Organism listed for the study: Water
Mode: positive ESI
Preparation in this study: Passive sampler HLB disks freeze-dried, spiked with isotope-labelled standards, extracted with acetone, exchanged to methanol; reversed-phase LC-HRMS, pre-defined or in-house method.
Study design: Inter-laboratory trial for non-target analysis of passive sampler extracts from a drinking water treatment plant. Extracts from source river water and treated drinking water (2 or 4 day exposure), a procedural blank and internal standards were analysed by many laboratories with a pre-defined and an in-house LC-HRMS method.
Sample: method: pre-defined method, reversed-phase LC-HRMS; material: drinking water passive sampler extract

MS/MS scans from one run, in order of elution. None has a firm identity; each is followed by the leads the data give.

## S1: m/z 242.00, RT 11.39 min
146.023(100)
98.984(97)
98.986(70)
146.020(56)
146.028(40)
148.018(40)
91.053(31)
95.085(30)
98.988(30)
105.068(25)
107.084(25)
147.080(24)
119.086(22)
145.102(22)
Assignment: No annotation.

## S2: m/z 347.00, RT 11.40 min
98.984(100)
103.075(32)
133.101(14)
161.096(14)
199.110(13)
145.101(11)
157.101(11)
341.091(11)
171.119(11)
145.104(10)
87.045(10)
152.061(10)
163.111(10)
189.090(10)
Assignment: Fragments with one fitting formula: 87.045 C4H7O2+.

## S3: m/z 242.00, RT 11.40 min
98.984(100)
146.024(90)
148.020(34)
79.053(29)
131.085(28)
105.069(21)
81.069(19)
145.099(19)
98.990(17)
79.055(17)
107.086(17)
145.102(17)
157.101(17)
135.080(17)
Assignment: No annotation.

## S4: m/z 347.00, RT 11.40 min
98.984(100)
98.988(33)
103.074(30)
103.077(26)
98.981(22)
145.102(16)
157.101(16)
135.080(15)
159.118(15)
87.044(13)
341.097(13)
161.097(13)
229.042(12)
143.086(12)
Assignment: Fragments with one fitting formula: 143.086 C11H11+.

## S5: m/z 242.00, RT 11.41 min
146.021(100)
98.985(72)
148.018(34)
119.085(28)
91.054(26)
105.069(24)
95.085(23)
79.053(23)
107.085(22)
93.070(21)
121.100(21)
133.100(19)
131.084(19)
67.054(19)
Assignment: No annotation.

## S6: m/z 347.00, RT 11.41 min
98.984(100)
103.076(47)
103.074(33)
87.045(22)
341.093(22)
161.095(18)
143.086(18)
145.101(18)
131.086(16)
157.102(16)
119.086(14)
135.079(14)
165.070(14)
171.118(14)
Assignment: Fragments with one fitting formula: 143.086 C11H11+, 131.086 C10H11+, 119.086 C9H11+, 87.045 C4H7O2+.

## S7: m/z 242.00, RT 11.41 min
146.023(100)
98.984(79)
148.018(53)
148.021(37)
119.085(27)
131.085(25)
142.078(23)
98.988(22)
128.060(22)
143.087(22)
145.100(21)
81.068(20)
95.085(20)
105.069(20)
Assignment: Not annotated.

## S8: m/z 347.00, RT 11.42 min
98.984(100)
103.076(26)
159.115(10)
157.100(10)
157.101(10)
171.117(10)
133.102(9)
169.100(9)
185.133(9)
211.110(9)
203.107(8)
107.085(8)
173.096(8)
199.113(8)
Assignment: Fragments with one fitting formula: 103.076 C5H11O2+.
